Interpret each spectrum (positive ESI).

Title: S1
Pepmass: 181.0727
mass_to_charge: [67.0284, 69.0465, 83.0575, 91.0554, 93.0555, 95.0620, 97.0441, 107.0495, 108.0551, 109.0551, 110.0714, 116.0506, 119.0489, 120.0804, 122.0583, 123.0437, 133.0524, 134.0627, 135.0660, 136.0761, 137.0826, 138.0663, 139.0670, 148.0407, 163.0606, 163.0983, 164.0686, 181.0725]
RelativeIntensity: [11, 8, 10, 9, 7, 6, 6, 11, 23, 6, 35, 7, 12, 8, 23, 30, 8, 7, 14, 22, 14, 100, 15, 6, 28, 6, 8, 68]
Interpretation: Tentatively Theobromine, Cn1cnc2c1c(=O)[nH]c(=O)n2C (C7H8N4O2, [M+H]+). A better scan would help confirm this. Estimated probability 0.52. RT = 0.5 min.
Possible structures for C7H8N4O2 [M+H]+ (probability): Theobromine, Cn1cnc2c1c(=O)[nH]c(=O)n2C, p=52% | none of these, p=48%
Peak formulas, by exact mass: 67.0284 C3H3N2+ loss of C4H6N2O2 | 108.0551 C5H6N3+ loss of C2H3NO2 | 110.0714 C5H8N3+ loss of C2HNO2 | 119.0489 C6H5N3+• | 122.0583 C5H6N4+• | 135.0660 C6H7N4+ loss of CH2O2 | 137.0826 C6H9N4+ loss of CO2 | 138.0663 C6H8N3O+ loss of HNCO | 181.0725 C7H9N4O2+ (precursor)

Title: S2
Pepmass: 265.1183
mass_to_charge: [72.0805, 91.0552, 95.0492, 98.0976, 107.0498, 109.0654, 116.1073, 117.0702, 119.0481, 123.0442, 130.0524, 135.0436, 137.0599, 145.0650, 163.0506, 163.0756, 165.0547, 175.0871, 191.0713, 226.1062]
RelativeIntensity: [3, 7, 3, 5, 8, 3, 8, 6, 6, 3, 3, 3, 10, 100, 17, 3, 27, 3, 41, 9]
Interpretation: Likely formula C13H16N2O4 ([M+H]+, ion C13H17N2O4+). Estimated probability 0.74. RT = 1.9 min.
Peak formulas, by exact mass: 91.0552 C7H7+ loss of C6H10N2O4 | 98.0976 C6H12N+ loss of C7H5NO4 | 107.0498 C7H7O+ loss of C6H10N2O3 | 117.0702 C9H9+ loss of C4H8N2O4 | 137.0599 C8H9O2+ loss of C5H8N2O2 | 145.0650 C10H9O+ loss of C3H8N2O3 | 163.0506 C8H7N2O2+ loss of C5H10O2 | 165.0547 C9H9O3+ loss of C4H8N2O | 191.0713 C11H11O3+ loss of C2H6N2O

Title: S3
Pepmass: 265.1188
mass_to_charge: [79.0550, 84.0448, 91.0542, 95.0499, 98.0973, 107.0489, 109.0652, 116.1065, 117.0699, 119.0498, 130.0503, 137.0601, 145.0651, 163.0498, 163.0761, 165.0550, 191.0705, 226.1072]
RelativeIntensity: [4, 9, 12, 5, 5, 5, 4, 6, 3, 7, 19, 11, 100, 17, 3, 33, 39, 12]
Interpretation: Likely formula C13H16N2O4 ([M+H]+, ion C13H17N2O4+). Estimated probability 0.74. RT = 1.2 min.
Peak formulas, by exact mass: 84.0448 C4H6NO+ loss of C9H11NO3 | 91.0542 C7H7+ loss of C6H10N2O4 | 95.0499 C6H7O+ loss of C7H10N2O3 | 98.0973 C6H12N+ loss of C7H5NO4 | 107.0489 C7H7O+ loss of C6H10N2O3 | 119.0498 C8H7O+ loss of C5H10N2O3 | 130.0503 C5H8NO3+ loss of C8H9NO | 137.0601 C8H9O2+ loss of C5H8N2O2 | 145.0651 C10H9O+ loss of C3H8N2O3 | 163.0498 C8H7N2O2+ loss of C5H10O2 | 165.0550 C9H9O3+ loss of C4H8N2O | 191.0705 C11H11O3+ loss of C2H6N2O | 226.1072 C11H16NO4+ loss of C2HN

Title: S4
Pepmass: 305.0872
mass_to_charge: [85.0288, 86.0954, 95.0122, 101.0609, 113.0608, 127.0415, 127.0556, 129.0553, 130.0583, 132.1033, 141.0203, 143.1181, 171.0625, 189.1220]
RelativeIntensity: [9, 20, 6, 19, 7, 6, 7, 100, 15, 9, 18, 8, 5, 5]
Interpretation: Neutral losses: C6H8O6 to 129.0553. Small ions: 129.0553 C6H9O3+, 85.0288 C4H5O2+. RT = 0.7 min

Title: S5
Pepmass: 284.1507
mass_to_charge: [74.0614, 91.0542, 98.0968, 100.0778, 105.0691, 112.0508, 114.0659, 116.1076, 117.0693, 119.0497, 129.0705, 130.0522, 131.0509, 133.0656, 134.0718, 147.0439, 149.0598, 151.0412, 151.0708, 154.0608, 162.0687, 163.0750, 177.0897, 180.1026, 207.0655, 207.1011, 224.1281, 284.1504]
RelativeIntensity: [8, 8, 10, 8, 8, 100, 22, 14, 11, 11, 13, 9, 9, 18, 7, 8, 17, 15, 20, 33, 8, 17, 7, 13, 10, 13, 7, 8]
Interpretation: Small ions: 116.1076 C6H14NO+, 112.0508 C4H6N3O+, 98.0968 C6H12N+, 91.0542 C7H7+. RT = 0.5 min

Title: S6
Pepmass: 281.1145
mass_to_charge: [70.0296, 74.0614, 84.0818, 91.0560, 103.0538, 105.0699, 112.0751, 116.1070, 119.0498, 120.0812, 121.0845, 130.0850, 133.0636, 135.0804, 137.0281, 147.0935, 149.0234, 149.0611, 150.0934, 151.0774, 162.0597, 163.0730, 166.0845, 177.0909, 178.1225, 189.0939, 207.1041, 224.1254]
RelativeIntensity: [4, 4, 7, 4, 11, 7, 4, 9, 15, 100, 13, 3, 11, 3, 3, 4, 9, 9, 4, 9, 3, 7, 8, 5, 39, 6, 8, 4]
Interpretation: Likely formula C13H16N2O5 ([M+H]+, ion C13H17N2O5+). A better scan would help confirm this. Estimated probability 0.87. RT = 1.0 min.
Peak formulas, by exact mass: 70.0296 C3H4NO+ | 84.0818 C5H10N+ loss of C8H7NO5 | 103.0538 C8H7+ loss of C5H10N2O5 | 105.0699 C8H9+ loss of C5H8N2O5 | 119.0498 C8H7O+ loss of C5H10N2O4 | 120.0812 C8H10N+ loss of C5H7NO5 | 149.0234 C8H5O3+ loss of C5H12N2O2 | 177.0909 C11H13O2+ loss of C2H4N2O3 | 178.1225 C11H16NO+ loss of C2HNO4

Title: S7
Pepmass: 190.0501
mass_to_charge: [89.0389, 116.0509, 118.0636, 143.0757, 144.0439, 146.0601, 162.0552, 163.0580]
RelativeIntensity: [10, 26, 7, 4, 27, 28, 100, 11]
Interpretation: [M+H]+ of C10H7NO3, probably Kynurenic acid, O=C(O)c1cc(=O)c2ccccc2[nH]1. Estimated probability 0.77. RT = 1.1 min.
Possible structures for C10H7NO3 [M+H]+ (probability): Kynurenic acid, O=C(O)c1cc(=O)c2ccccc2[nH]1, p=77% | 8-hydroxy-2-quinolinecarboxylic acid, O=C(O)c1ccc2cccc(O)c2n1, p=5% | none of these, p=18%
Peak formulas, by exact mass: 89.0389 C7H5+ loss of C3H3NO3 | 144.0439 C9H6NO+ loss of CH2O2 | 146.0601 C9H8NO+ loss of CO2 | 162.0552 C9H8NO2+ loss of CO

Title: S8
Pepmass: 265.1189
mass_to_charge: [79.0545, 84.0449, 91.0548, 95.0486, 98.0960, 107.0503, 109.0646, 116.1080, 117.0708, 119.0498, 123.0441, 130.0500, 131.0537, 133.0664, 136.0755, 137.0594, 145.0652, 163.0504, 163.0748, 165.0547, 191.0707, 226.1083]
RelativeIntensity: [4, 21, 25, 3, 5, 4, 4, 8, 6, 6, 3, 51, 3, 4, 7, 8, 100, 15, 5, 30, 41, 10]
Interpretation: Likely formula C13H16N2O4 ([M+H]+, ion C13H17N2O4+). Estimated probability 0.74. RT = 1.2 min.
Peak formulas, by exact mass: 84.0449 C4H6NO+ loss of C9H11NO3 | 91.0548 C7H7+ loss of C6H10N2O4 | 98.0960 C6H12N+ loss of C7H5NO4 | 107.0503 C7H7O+ loss of C6H10N2O3 | 117.0708 C9H9+ loss of C4H8N2O4 | 119.0498 C8H7O+ loss of C5H10N2O3 | 130.0500 C5H8NO3+ loss of C8H9NO | 136.0755 C8H10NO+ loss of C5H7NO3 | 137.0594 C8H9O2+ loss of C5H8N2O2 | 145.0652 C10H9O+ loss of C3H8N2O3 | 163.0504 C8H7N2O2+ loss of C5H10O2 | 163.0748 C10H11O2+ loss of C3H6N2O2 | 165.0547 C9H9O3+ loss of C4H8N2O | 191.0707 C11H11O3+ loss of C2H6N2O | 226.1083 C11H16NO4+ loss of C2HN

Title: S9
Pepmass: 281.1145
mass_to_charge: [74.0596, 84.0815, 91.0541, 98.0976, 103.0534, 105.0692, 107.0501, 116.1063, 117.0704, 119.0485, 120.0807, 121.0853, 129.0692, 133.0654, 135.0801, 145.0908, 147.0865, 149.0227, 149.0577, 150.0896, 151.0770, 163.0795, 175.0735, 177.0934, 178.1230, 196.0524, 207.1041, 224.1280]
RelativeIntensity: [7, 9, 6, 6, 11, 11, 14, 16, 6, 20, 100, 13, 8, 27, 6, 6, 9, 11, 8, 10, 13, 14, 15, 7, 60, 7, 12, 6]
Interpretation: Likely formula C13H16N2O5 ([M+H]+, ion C13H17N2O5+). A better scan would help confirm this. Estimated probability 0.89. RT = 0.9 min.
Peak formulas, by exact mass: 74.0596 C3H8NO+ | 84.0815 C5H10N+ loss of C8H7NO5 | 91.0541 C7H7+ loss of C6H10N2O5 | 98.0976 C6H12N+ loss of C7H5NO5 | 105.0692 C8H9+ loss of C5H8N2O5 | 107.0501 C7H7O+ loss of C6H10N2O4 | 117.0704 C9H9+ loss of C4H8N2O5 | 119.0485 C8H7O+ loss of C5H10N2O4 | 120.0807 C8H10N+ loss of C5H7NO5 | 133.0654 C9H9O+ loss of C4H8N2O4 | 135.0801 C9H11O+ loss of C4H6N2O4 | 149.0227 C8H5O3+ loss of C5H12N2O2 | 178.1230 C11H16NO+ loss of C2HNO4

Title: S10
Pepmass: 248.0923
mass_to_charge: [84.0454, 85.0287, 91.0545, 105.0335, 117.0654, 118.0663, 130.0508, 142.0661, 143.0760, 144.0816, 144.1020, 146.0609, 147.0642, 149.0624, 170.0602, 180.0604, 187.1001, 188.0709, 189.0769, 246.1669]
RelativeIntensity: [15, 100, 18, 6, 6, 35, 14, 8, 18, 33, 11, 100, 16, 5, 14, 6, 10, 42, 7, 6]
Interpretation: Likely formula C13H13NO4 ([M+H]+, ion C13H14NO4+). Estimated probability 0.80. RT = 1.4 min.
Peak formulas, by exact mass: 84.0454 C4H6NO+ loss of C9H8O3 | 85.0287 C4H5O2+ loss of C9H9NO2 | 91.0545 C7H7+ loss of C6H7NO4 | 105.0335 C7H5O+ loss of C6H9NO3 | 118.0663 C8H8N+ loss of C5H6O4 | 130.0508 C5H8NO3+ loss of C8H6O | 142.0661 C10H8N+ loss of C3H6O4 | 144.0816 C10H10N+ loss of C3H4O4 | 146.0609 C9H8NO+ loss of C4H6O3 | 170.0602 C11H8NO+ loss of C2H6O3 | 188.0709 C11H10NO2+ loss of C2H4O2

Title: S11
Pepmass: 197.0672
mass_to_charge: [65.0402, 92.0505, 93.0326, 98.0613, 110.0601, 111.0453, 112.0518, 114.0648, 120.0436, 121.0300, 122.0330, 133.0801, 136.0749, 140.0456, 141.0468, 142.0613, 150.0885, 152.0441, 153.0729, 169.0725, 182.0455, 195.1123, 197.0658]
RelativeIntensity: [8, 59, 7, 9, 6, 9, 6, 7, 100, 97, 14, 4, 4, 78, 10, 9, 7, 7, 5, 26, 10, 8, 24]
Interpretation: Ion formula probably C7H9N4O3+. A better scan would help confirm this. Estimated probability 0.74. RT = 0.6 min.
Possible structures for C7H8N4O3 [M+H]+ (probability): 1,7-dimethyluric acid, Cn1c(=O)[nH]c2[nH]c(=O)n(C)c2c1=O, p=11% | 1,3-dimethyluric acid, Cn1c(=O)c2[nH]c(=O)[nH]c2n(C)c1=O, p=5% | 1,9-dimethyluric acid, Cn1c(=O)[nH]c2c([nH]c(=O)n2C)c1=O, p=4% | 6,8-dihydroxy-3,7-dimethylpurin-2-one, Cn1c(=O)[nH]c(=O)c2c1[nH]c(=O)n2C, p=3% | none of these, p=77%
Peak formulas, by exact mass: 92.0505 C6H6N+ loss of CH3N3O3 | 110.0601 C6H8NO+ loss of CHN3O2 | 120.0436 C5H4N4+• | 140.0456 C5H6N3O2+ loss of C2H3NO | 142.0613 C5H8N3O2+ loss of C2HNO | 169.0725 C6H9N4O2+ loss of CO | 197.0658 C7H9N4O3+ (precursor)

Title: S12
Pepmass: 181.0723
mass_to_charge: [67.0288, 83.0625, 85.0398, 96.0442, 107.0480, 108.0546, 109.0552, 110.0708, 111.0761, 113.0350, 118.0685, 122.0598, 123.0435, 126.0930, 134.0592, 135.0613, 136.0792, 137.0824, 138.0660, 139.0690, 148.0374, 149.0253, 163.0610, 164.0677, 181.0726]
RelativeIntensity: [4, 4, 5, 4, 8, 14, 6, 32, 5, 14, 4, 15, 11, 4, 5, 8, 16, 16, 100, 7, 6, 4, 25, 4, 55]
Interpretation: [M+H]+ of C7H8N4O2, probably Theobromine, Cn1cnc2c1c(=O)[nH]c(=O)n2C. Class: Imidazopyrimidines. Estimated probability 0.87. RT = 0.5 min.
Possible structures for C7H8N4O2 [M+H]+ (probability): Theobromine, Cn1cnc2c1c(=O)[nH]c(=O)n2C, p=87% | none of these, p=13%
Peak formulas, by exact mass: 67.0288 C3H3N2+ loss of C4H6N2O2 | 85.0398 C3H5N2O+ loss of C4H4N2O | 96.0442 C5H6NO+ loss of C2H3N3O | 110.0708 C5H8N3+ loss of C2HNO2 | 113.0350 C4H5N2O2+ loss of C3H4N2 | 137.0824 C6H9N4+ loss of CO2 | 138.0660 C6H8N3O+ loss of HNCO | 163.0610 C7H7N4O+ loss of H2O | 181.0726 C7H9N4O2+ (precursor)

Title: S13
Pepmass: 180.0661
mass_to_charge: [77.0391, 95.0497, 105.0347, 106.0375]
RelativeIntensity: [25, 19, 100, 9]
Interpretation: Ion formula probably C9H10NO3+. This ion alone may not settle the call. Estimated probability 0.74. RT = 1.1 min.
Peak formulas, by exact mass: 77.0391 C6H5+ loss of C3H5NO3 | 95.0497 C6H7O+ loss of C3H3NO2 | 105.0347 C7H5O+ loss of C2H5NO2

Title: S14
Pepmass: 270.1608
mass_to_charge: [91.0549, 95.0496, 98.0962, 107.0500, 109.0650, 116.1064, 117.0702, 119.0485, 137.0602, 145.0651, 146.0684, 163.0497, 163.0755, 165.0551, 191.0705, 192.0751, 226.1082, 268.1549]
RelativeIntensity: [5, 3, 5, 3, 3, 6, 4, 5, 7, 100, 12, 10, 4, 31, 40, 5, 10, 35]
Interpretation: Small ions: 98.0962 C6H12N+. RT = 1.3 min

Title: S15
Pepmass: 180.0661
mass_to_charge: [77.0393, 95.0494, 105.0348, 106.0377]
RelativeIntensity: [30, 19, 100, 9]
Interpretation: Ion formula probably C9H10NO3+. The call may need more than this one scan. Estimated probability 0.62. RT = 1.5 min.
Peak formulas, by exact mass: 77.0393 C6H5+ loss of C3H5NO3 | 95.0494 C6H7O+ loss of C3H3NO2 | 105.0348 C7H5O+ loss of C2H5NO2

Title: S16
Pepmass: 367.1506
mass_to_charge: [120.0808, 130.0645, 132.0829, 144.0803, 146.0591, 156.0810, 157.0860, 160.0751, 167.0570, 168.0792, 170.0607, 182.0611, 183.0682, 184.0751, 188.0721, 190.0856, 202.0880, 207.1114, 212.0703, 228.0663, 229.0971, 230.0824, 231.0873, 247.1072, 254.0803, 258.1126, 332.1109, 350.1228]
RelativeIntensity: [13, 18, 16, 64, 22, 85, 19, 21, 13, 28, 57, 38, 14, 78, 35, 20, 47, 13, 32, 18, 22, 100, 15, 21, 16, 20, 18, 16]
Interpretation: Small ions: 167.0570 C6H7N4O2+, 156.0810 C11H10N+, 120.0808 C8H10N+. RT = 0.5 min

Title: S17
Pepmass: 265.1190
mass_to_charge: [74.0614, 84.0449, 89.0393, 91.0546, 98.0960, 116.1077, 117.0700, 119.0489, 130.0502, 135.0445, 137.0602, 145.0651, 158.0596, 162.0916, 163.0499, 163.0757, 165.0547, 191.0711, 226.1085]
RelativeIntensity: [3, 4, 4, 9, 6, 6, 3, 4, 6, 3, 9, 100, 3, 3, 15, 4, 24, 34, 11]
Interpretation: Likely formula C13H16N2O4 ([M+H]+, ion C13H17N2O4+). Estimated probability 0.74. RT = 1.9 min.
Peak formulas, by exact mass: 84.0449 C4H6NO+ loss of C9H11NO3 | 91.0546 C7H7+ loss of C6H10N2O4 | 98.0960 C6H12N+ loss of C7H5NO4 | 130.0502 C5H8NO3+ loss of C8H9NO | 137.0602 C8H9O2+ loss of C5H8N2O2 | 145.0651 C10H9O+ loss of C3H8N2O3 | 163.0499 C8H7N2O2+ loss of C5H10O2 | 165.0547 C9H9O3+ loss of C4H8N2O | 191.0711 C11H11O3+ loss of C2H6N2O | 226.1085 C11H16NO4+ loss of C2HN

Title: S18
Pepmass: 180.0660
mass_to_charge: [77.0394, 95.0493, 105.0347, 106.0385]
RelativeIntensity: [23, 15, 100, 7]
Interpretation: Ion formula probably C9H10NO3+. This ion alone may not settle the call. Estimated probability 0.84. RT = 1.1 min.
Peak formulas, by exact mass: 77.0394 C6H5+ loss of C3H5NO3 | 95.0493 C6H7O+ loss of C3H3NO2 | 105.0347 C7H5O+ loss of C2H5NO2

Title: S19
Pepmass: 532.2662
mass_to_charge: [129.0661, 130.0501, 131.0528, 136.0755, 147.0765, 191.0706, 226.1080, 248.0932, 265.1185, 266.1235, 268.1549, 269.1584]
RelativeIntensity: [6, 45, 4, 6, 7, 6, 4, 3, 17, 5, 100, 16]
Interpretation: Small ions: 147.0765 C5H11N2O3+, 130.0501 C5H8NO3+, 129.0661 C5H9N2O2+. Candidate ion formulas, none certain: C27H38N3O8+ (84% of fragment height). RT = 1.3 min

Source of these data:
Species: Homo sapiens
MS platform: maXis
Study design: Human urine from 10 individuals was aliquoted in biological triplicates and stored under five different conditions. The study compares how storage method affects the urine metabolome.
Material: urine
Treatment: storage in fridge for 24 hours
Study: Urine Storage Study 5.16.22
Keywords: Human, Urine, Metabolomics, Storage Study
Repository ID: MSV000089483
